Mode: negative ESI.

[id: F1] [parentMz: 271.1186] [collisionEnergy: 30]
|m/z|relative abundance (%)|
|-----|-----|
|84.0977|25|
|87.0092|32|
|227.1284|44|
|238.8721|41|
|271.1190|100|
Ion formula probably C13H19O6-. A better scan would help confirm this. Estimated probability 0.84. RT = 20.1 min.
Fragment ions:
271.1190: precursor
227.1284: C12H19O4- (CO2 lost)
87.0092: C3H3O3- (C10H16O3 lost)

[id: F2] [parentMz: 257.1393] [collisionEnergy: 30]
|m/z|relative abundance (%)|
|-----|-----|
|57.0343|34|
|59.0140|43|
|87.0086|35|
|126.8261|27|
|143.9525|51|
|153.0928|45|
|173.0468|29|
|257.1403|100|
Ion formula probably C13H21O5-. Estimated probability 0.81. The spectrum may be mixed. RT = 20.1 min.
Fragment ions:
257.1403: precursor
153.0928: C9H13O2- (C4H8O3 lost)
87.0086: C3H3O3- (C10H18O2 lost)
59.0140: C2H3O2- (C11H18O3 lost)
57.0343: C3H5O-

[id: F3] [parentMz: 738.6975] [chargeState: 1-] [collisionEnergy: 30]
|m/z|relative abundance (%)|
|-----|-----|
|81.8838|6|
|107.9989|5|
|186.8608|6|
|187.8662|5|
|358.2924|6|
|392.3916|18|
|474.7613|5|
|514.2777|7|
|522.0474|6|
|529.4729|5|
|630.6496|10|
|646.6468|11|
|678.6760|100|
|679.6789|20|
Composition C46H92NO5-; not identified further. A better scan would help confirm this. Estimated probability 0.95. RT = 20.1 min.
Fragment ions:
678.6760: C44H88NO3- (C2H4O2 lost)

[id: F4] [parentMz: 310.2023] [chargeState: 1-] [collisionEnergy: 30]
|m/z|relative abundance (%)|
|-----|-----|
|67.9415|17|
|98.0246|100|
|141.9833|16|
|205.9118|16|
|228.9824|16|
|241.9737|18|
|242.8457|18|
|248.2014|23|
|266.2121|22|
Likely formula C17H29NO4 ([M-H]-, ion C17H28NO4-). A better scan would help confirm this. Estimated probability 0.89. RT = 20.1 min.
Fragment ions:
266.2121: C16H28NO2- (CO2 lost)
248.2014: C16H26NO- (CH2O3 lost)
98.0246: C4H4NO2-

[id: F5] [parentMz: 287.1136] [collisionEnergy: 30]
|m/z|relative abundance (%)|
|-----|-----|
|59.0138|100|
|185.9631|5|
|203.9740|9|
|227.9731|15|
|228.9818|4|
Ion formula probably C13H19O7-. Estimated probability 0.56. The spectrum may be mixed. RT = 20.1 min.
Fragment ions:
59.0138: C2H3O2-

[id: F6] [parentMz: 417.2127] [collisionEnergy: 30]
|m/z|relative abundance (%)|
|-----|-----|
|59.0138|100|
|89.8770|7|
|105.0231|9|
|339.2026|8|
Ion formula probably C20H33O9-. Estimated probability 0.56. The spectrum may be mixed. RT = 20.2 min.
Fragment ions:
59.0138: C2H3O2-

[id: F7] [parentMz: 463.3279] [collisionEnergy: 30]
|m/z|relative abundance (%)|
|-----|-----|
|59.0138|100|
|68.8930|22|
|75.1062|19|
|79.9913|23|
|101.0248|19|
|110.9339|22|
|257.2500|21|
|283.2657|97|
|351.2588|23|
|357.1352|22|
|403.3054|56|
Ion formula probably C24H47O8-. This ion alone may not settle the call. The spectrum may be mixed. RT = 20.2 min

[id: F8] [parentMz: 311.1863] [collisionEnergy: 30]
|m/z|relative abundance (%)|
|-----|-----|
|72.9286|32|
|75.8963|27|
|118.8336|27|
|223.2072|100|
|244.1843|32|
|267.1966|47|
Ion formula probably C17H27O5-. Estimated probability 0.65. The spectrum may be mixed. RT = 20.2 min.
Fragment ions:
267.1966: C16H27O3- (CO2 lost)
223.2072: C15H27O- (C2O4 lost)

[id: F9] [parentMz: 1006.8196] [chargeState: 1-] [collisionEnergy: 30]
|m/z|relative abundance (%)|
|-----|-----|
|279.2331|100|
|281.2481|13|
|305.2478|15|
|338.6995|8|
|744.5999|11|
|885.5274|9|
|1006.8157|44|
Likely formula C60H114NO8P ([M-H]-, ion C60H113NO8P-). Class: Glycerophospholipids. Estimated probability 0.70. RT = 20.2 min.
Fragment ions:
1006.8157: precursor
305.2478: C20H33O2-
281.2481: C18H33O2-
279.2331: C18H31O2-

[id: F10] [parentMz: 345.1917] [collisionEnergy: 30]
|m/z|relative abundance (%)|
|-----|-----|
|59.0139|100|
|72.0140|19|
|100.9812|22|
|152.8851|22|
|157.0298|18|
Composition C17H29O7-; not identified further. A better scan would help confirm this. Estimated probability 0.92. The spectrum may be mixed. RT = 20.2 min.
Fragment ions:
59.0139: C2H3O2-

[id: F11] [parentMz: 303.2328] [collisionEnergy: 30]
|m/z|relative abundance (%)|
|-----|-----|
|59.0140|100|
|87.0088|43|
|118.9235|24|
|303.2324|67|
Ion formula probably C20H31O2-. Estimated probability 0.68. The spectrum may be mixed. RT = 20.2 min.
Fragment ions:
303.2324: precursor
59.0140: C2H3O2-

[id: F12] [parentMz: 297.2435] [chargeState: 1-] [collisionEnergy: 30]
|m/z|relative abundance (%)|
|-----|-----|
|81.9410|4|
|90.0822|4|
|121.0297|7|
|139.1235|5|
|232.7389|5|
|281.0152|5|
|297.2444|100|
Ion formula probably C18H33O3-. RT = 20.2 min

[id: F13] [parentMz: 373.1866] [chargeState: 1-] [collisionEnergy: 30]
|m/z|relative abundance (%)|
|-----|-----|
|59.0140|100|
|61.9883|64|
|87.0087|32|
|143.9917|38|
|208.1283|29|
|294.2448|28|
Composition C18H29O8-; not identified further. A better scan would help confirm this. Estimated probability 0.91. RT = 20.2 min.
Fragment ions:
87.0087: C3H3O3-
59.0140: C2H3O2-

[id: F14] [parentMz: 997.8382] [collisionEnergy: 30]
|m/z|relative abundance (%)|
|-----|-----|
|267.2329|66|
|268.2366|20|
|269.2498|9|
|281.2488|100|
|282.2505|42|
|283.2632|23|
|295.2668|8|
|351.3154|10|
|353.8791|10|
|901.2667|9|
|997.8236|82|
Tentatively CCCCCCC=CCCCCCCCCCC(=O)OC(COCCCCCCCCCCCCCCCCCCCCCC)COP(=O)(O)OCCNC(=O)CCCCCCCCCCCCC or a related isomer (C59H116NO8P, [M-H]-). Class: Glycerophospholipids. What was isolated is the M+1 isotope of that ion. Estimated probability 0.51. The spectrum may be mixed. RT = 20.2 min

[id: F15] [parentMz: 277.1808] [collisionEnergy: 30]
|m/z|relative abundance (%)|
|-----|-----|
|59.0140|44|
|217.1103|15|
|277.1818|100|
Composition C17H25O3-; not identified further. A better scan would help confirm this. Estimated probability 0.97. The spectrum may be mixed. RT = 20.2 min.
Fragment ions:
277.1818: precursor
59.0140: C2H3O2-

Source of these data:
Organism or sample type: Caenorhabditis elegans
Mass spectrometer: Thermo Orbitrap ID-X Tribrid
Study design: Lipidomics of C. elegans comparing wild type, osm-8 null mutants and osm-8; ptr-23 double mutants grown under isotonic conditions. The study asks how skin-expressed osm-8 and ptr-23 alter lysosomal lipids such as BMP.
Genotype: wild type
Medium: NGM plates with OP50, 51 mM NaCl
Material: whole worms (day 1 adults)
Method: negative mode lipidomics, C18
Time: day 1 adult
Title: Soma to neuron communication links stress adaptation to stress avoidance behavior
